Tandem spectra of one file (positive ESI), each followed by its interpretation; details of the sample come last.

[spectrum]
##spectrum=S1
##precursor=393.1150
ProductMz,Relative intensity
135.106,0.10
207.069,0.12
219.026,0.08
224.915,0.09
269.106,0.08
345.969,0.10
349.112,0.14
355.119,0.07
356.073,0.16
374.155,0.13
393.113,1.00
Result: Ion formula C17H22NaO9+; adduct and structure open. This ion alone may not settle the call. It comes off at 158 s.

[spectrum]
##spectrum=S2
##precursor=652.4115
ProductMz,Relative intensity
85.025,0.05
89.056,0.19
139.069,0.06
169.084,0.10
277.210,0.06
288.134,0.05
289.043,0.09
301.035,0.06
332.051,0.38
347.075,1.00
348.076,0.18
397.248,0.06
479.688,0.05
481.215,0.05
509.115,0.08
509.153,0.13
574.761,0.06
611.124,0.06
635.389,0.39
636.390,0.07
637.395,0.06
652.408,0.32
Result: Ion formula probably C28H62NO15+. A better scan would help confirm this. It comes off at 160 s.

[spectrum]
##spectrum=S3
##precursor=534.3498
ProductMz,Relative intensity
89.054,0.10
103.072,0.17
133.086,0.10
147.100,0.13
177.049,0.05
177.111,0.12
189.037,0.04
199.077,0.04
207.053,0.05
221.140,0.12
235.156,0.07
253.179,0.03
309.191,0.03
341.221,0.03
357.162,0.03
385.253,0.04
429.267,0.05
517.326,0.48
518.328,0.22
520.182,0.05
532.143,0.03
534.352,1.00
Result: Ion formula C23H52NO12+; adduct and structure open. It comes off at 161 s.

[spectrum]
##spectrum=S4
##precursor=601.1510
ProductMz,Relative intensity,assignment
163.073,0.05,C8H12NaO2+
167.067,0.07,C7H12NaO3+
179.066,0.06,C8H12NaO3+
201.011,0.05,
204.061,0.05,
255.109,0.08,
271.061,0.18,C15H11O5+
272.056,0.07,
317.068,0.05,C9H17O12+
331.105,0.08,
345.027,0.08,
363.048,0.11,C18H12NaO7+
374.151,0.06,
387.107,0.05,
394.132,0.05,
416.196,0.07,
418.124,0.05,
433.108,0.08,
437.315,0.05,
471.065,0.06,
593.229,0.06,
601.156,1.00,C27H30NaO14+ precursor
Result: Ion formula probably C27H30NaO14+. (p = 0.76). It comes off at 161 s.
Candidates for C27H30O14 [M+Na]+, with the chance of each: CC1OC(OC2C(Oc3ccc(-c4coc5cc(O)cc(O)c5c4=O)cc3)OC(CO)C(O)C2O)C(O)C(O)C1O (5%); CC1OC(OCC2OC(Oc3cc(O)c4c(=O)c(O)c(-c5ccccc5)oc4c3)C(O)C(O)C2O)C(O)C(O)C1O (4%); CC1OC(OCC2OC(Oc3ccc4oc(-c5ccc(O)cc5)cc(=O)c4c3O)C(O)C(O)C2O)C(O)C(O)C1O (4%); CC1OC(OCC2OC(Oc3c(O)cc4oc(-c5ccccc5)cc(=O)c4c3O)C(O)C(O)C2O)C(O)C(O)C1O (3%); something else (84%)

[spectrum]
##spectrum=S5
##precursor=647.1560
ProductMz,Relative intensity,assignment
138.090,0.10,
150.979,0.14,
177.053,0.17,C10H9O3+
221.114,0.10,C11H18NaO3+
264.073,0.09,
271.061,0.14,C15H11O5+
288.263,0.09,
310.219,0.11,
326.140,0.11,
331.003,0.08,C13H8NaO9+
331.116,0.13,
338.039,0.11,
339.040,0.09,
340.166,0.08,
444.135,0.09,
464.147,0.12,
486.135,0.10,
519.244,0.13,
600.551,0.09,
640.168,0.08,
644.936,0.09,
647.162,1.00,C28H32NaO16+ precursor
Result: Ion formula probably C28H32NaO16+. A better scan would help confirm this. (p = 0.81). It comes off at 161 s.
Candidates for C28H32O16 [M+Na]+, with the chance of each: COc1cc(-c2oc3cc(OC4OC(COC5OC(C)C(O)C(O)C5O)C(O)C(O)C4O)cc(O)c3c(=O)c2O)ccc1O (6%); Isorhamnetin 3-O-neohesperidoside, COc1cc(-c2oc3cc(O)cc(O)c3c(=O)c2OC2OC(CO)C(O)C(O)C2OC2OC(C)C(O)C(O)C2O)ccc1O (4%); COc1ccc(-c2oc3cc(OC4OC(CO)C(O)C(O)C4OC4OC(C)C(O)C(O)C4O)cc(O)c3c(=O)c2O)cc1O (3%); something else (87%)

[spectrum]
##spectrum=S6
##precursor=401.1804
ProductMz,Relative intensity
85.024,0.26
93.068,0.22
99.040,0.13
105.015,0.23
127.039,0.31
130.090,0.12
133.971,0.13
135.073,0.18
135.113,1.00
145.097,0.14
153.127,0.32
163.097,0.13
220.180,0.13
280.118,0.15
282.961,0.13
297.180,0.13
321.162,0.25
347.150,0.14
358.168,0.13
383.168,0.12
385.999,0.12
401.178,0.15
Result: Ion formula C19H29O9+; adduct and structure open. A better scan would help confirm this. Some main peaks are unassigned, so the spectrum may be mixed. It comes off at 163 s.

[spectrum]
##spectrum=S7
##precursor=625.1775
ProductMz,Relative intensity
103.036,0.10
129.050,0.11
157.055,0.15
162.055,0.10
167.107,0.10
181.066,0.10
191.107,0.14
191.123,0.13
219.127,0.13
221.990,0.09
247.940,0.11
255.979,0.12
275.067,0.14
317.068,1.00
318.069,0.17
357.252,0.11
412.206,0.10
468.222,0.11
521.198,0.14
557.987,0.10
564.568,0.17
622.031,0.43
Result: Ion formula C28H33O16+; adduct and structure open. A better scan would help confirm this. It comes off at 163 s.

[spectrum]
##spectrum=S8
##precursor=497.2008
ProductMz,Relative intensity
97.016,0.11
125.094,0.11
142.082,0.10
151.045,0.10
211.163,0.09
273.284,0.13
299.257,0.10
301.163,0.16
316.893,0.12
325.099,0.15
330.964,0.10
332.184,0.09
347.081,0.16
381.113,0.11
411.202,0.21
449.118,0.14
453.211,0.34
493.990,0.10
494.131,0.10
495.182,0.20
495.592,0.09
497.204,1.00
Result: Mass differences fit CO2 to 453.211, C3H2O3 to 411.202. It comes off at 164 s.

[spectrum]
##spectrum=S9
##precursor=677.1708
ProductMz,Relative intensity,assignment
159.079,0.11,C11H11O+
228.060,0.10,
253.064,0.11,
296.148,0.10,
307.017,0.12,C15H8NaO6+
310.073,0.10,
323.171,0.10,C14H27O8+
351.134,0.12,
361.003,0.11,
369.049,0.14,
369.141,0.10,C14H25O11+
374.047,0.17,
377.075,0.13,
449.064,0.12,C18H18NaO12+
461.051,0.10,
499.128,0.12,
514.216,0.14,
594.618,0.14,
609.175,0.11,
613.766,0.12,
629.163,0.14,
677.166,1.00,C29H34NaO17+ precursor
Result: C29H34NaO17+; most likely C29H34O17 as [M+Na]+. No structure assigned. This ion alone may not settle the call. (p = 0.70). It comes off at 165 s.

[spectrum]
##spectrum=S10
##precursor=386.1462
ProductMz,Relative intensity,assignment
120.042,1.00,
120.110,0.07,
120.150,0.11,
121.051,0.17,C4H9O4+
138.047,0.08,
139.074,0.09,C8H11O2+
146.028,0.14,
146.087,0.04,
147.043,0.11,C9H7O2+
167.066,0.09,
189.102,0.12,
193.049,0.10,C10H9O4+
207.064,0.10,C11H11O4+
222.078,0.10,
224.980,0.09,
230.144,0.14,
264.086,0.08,C13H14NO5+
282.065,0.13,
282.101,0.36,
297.126,0.09,
368.091,0.13,
Result: Ion formula C17H24NO9+; adduct and structure open. A better scan would help confirm this. (p = 0.97). It comes off at 166 s.

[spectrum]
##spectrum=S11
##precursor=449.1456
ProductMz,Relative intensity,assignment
85.023,0.18,
177.054,0.26,C10H9O3+
191.036,0.10,
193.014,0.11,C9H5O5+
195.030,0.66,C9H7O5+
196.031,0.19,
220.037,0.13,
245.047,0.14,
263.034,0.20,
263.057,0.50,
263.204,0.11,
303.084,1.00,C16H15O6+
304.090,0.36,
309.073,0.11,
327.081,0.14,
345.101,0.12,
369.095,0.11,C20H17O7+
413.088,0.14,
413.126,0.23,
414.130,0.14,
431.135,0.14,C22H23O9+
449.144,0.25,C22H25O10+ precursor
Result: Ion formula probably C22H25O10+. (p = 0.57). It comes off at 166 s.
Candidates for C22H24O10 [M+H]+, with the chance of each: COc1ccc(C2CC(=O)c3c(O)cc(OC4OC(C)C(O)C(O)C4O)cc3O2)cc1O (19%); COc1cc(C2CC(=O)c3c(cc(O)cc3OC3OC(C)C(O)C(O)C3O)O2)ccc1O (4%); something else (77%)

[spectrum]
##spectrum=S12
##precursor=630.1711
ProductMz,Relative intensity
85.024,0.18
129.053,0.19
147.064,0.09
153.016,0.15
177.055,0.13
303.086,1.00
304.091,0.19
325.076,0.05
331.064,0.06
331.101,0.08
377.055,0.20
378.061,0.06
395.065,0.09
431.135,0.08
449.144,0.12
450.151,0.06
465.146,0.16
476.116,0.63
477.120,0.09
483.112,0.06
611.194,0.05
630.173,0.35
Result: Ranked ion formulas (unconfirmed): C26H32NO17+ (92% of fragment height). It comes off at 168 s.

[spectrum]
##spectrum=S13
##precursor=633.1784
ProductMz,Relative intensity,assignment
85.024,0.03,C2H6NaO2+
129.054,0.04,C6H9O3+
153.013,0.04,
177.052,0.05,
301.073,0.02,C9H17O11+
302.073,0.02,
303.089,0.18,C9H19O11+
304.087,0.04,
331.098,0.07,
377.054,0.03,
395.062,0.03,C17H15O11+
476.116,0.18,
477.125,0.06,C19H25O14+
479.135,0.02,
483.112,0.04,
487.121,0.03,
521.088,0.02,
605.208,0.02,
630.167,0.12,
630.675,0.03,
631.166,0.18,
633.180,1.00,C28H34NaO15+ precursor
Result: [M+Na]+ of C28H34O15; probably COc1cc(C2CC(=O)c3c(O)cc(OC4OC(CO)C(O)C(O)C4OC4OC(C)C(O)C(O)C4O)cc3O2)ccc1O or a near isomer. (p = 0.78). It comes off at 169 s.
Candidates for C28H34O15 [M+Na]+, with the chance of each: Hesperidin, COc1ccc(C2CC(=O)c3c(O)cc(OC4OC(COC5OC(C)C(O)C(O)C5O)C(O)C(O)C4O)cc3O2)cc1O (30%); Neohesperidin, COc1ccc(C2CC(=O)c3c(O)cc(OC4OC(CO)C(O)C(O)C4OC4OC(C)C(O)C(O)C4O)cc3O2)cc1O (9%); Clematin, COc1cc(C2CC(=O)c3c(O)cc(OC4OC(COC5OC(C)C(O)C(O)C5O)C(O)C(O)C4O)cc3O2)ccc1O (7%); COc1cc(C2CC(=O)c3c(O)cc(OC4OC(CO)C(O)C(O)C4OC4OC(C)C(O)C(O)C4O)cc3O2)ccc1O (5%); COc1ccc(C=CC(=O)c2c(O)cc(OC3OC(CO)C(O)C(O)C3OC3OC(C)C(O)C(O)C3O)cc2O)cc1O (4%); something else (45%)

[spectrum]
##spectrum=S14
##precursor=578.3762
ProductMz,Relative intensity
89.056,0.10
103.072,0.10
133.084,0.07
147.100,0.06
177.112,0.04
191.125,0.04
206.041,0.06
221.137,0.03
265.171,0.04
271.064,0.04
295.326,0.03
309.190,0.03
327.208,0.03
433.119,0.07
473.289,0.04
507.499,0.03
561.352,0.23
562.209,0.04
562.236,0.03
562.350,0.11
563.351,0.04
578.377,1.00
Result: Ion formula probably C25H56NO13+. It comes off at 169 s.

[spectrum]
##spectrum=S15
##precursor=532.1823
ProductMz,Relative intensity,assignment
145.047,0.22,
147.043,0.22,C9H7O2+
159.056,0.22,
167.067,0.75,
177.062,0.30,
192.073,0.24,
201.057,0.47,
202.060,0.46,
213.048,0.45,
261.151,0.21,
275.075,0.26,C11H15O8+
292.076,0.33,
335.094,0.74,C13H19O10+
336.101,0.33,C23H14NO2+
355.123,0.23,C13H23O11+
367.117,0.72,C21H19O6+
368.118,0.36,
369.136,0.22,
385.024,0.21,
385.133,1.00,
386.138,0.21,
404.063,0.21,C18H14NO10+
Result: Ion formula probably C26H30NO11+. (p = 0.81). It comes off at 172 s.

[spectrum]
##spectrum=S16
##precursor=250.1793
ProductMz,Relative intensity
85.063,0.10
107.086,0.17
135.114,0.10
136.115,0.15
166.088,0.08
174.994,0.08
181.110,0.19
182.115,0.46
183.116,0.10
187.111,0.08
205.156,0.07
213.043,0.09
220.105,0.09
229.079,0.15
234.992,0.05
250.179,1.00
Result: Ion formula probably C15H24NO2+. A better scan would help confirm this. It comes off at 173 s.

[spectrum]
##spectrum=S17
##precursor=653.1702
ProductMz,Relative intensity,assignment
85.024,0.08,
123.035,0.09,
138.997,0.07,
160.042,0.09,
197.040,0.09,
237.113,0.13,C13H17O4+
257.104,0.09,
284.896,0.07,
304.039,0.08,
315.047,0.08,C16H11O7+
315.130,0.10,C11H23O10+
332.060,0.11,
347.075,1.00,C17H15O8+
348.076,0.22,
349.093,0.08,C17H17O8+
386.174,0.11,
454.276,0.09,
528.698,0.08,
553.264,0.10,
620.440,0.09,
635.278,0.11,
650.280,0.10,
Result: Ion formula probably C29H33O17+. (p = 0.59). It comes off at 174 s.
Candidates for C29H32O17 [M+H]+, with the chance of each: COc1cc(-c2oc3c(OC)c(O)cc(O)c3c(=O)c2OC2OC(COC(=O)CC(C)(O)CC(=O)O)C(O)C(O)C2O)ccc1O (19%); something else (81%)

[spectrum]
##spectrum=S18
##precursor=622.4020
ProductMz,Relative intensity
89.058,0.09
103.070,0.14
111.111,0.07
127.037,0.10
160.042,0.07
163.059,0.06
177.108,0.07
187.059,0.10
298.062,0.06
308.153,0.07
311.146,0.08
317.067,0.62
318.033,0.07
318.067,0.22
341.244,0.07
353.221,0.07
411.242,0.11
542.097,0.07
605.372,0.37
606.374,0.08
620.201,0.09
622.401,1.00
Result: Ion formula probably C27H60NO14+. A better scan would help confirm this. It comes off at 177 s.

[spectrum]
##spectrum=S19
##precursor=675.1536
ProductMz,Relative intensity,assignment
179.070,0.06,C10H11O3+
187.109,0.05,
193.019,0.05,
234.972,0.05,
245.114,0.16,C13H18NaO3+
287.068,0.07,
322.042,0.06,
329.085,0.29,
347.085,0.13,
349.124,0.29,
350.127,0.09,
353.021,0.10,
368.048,0.05,
375.664,0.07,
399.158,0.05,
407.060,0.06,
480.682,0.06,
533.021,0.06,
614.191,0.06,
616.140,0.06,
617.657,0.06,
675.151,1.00,C29H32NaO17+ precursor
Result: Ion formula probably C29H32NaO17+. (p = 0.80). It comes off at 178 s.

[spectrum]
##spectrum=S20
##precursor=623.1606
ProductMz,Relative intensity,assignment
85.024,0.02,
103.036,0.03,
109.022,0.02,
119.046,0.02,
127.036,0.09,
128.043,0.02,
145.049,0.05,C6H9O4+
147.042,0.03,
163.062,0.04,
167.143,0.02,
175.035,0.07,
185.982,0.02,
207.064,0.26,C11H11O4+
208.073,0.02,
217.078,0.02,
302.042,0.04,
317.066,1.00,C16H13O7+
317.991,0.02,
318.070,0.18,
319.074,0.04,
323.252,0.03,
369.117,0.04,
Result: Tentatively COc1cc(-c2oc3cc(O)cc(O)c3c(=O)c2OC2OC(COC(=O)CC(C)(O)CC(=O)O)C(O)C(O)C2O)ccc1O or a related isomer (C28H30O16, [M+H]+). (p = 0.55). It comes off at 180 s.
Candidates for C28H30O16 [M+H]+, with the chance of each: COc1cc(-c2oc3cc(O)cc(O)c3c(=O)c2OC2OC(COC(=O)CC(C)(O)CC(=O)O)C(O)C(O)C2O)ccc1O (55%); something else (45%)

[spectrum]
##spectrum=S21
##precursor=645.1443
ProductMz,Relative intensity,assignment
81.063,0.11,
99.043,0.10,
143.075,0.11,
175.034,0.15,C8H8NaO3+
193.046,0.10,C8H10NaO4+
207.066,0.51,C11H11O4+
208.070,0.15,
253.099,0.09,
329.071,0.20,C10H17O12+
339.045,0.21,
361.188,0.10,
375.125,0.09,
391.098,0.10,
392.115,0.09,
513.506,0.09,
543.661,0.09,
551.608,0.11,
575.467,0.10,
583.262,0.09,
592.246,0.11,
631.229,0.12,
645.142,1.00,C28H30NaO16+ precursor
Result: Ion formula probably C28H30NaO16+. A better scan would help confirm this. (p = 0.79). It comes off at 180 s.

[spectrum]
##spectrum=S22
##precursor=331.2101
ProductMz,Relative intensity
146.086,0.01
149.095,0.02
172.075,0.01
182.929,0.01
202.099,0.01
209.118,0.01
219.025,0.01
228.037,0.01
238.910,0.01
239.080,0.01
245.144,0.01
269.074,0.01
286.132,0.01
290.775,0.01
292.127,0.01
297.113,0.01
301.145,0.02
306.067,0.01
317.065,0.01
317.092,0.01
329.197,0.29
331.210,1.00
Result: Ion formula probably C15H32NaO6+. This ion alone may not settle the call. It comes off at 183 s.

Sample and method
Species: Citrus sinensis
MS platform: maXis 4G
Study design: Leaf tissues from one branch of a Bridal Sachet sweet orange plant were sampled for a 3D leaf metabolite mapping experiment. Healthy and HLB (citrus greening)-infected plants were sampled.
Run details: extract: ethanol (100%); material: leaf
Study: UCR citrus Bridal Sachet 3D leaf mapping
